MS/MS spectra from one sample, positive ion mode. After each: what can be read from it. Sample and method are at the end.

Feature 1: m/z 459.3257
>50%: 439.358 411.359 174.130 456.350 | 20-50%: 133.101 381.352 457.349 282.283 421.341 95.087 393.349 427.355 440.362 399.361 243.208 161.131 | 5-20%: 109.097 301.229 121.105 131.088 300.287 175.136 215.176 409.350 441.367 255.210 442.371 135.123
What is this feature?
Small ions: 95.087 C7H11+. Formula: undetermined. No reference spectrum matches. It comes off at 468 s.

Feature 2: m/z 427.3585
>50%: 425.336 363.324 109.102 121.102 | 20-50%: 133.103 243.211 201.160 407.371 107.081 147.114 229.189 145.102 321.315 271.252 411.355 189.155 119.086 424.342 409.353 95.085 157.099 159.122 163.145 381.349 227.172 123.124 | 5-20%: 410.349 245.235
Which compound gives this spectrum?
Mass differences fit CH2O2 to 381.349. Small ions: 109.102 C8H13+. Tentative formulas, best first: C24H47N2O4+ (72% of fragment height). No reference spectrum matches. It comes off at 470 s.

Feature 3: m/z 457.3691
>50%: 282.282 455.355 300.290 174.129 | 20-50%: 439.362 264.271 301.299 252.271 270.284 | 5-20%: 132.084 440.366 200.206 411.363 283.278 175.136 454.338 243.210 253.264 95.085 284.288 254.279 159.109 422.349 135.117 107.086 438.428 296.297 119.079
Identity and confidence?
Tentative composition C30H49O3+. Another ion of the same compound would help confirm this. Much of the strong signal is not assigned to this ion. It comes off at 471 s.

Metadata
Source given for the study: Actinomyces
Mass spectrometer: micrOTOF-Q II
Study design: Marine actinomycete strains were grown alone and in co-culture, with lomovitacin-C and lymphostin standards and media controls, to study antibiotic production by microbial interactions. Runs were acquired on a micrOTOF-Q II.
Treatment: co-culture of two strains
Project: Marine Actinos including LomC and Lym standards
Keywords: marine actinomycetes, antibiotics, microbial coculture
Repository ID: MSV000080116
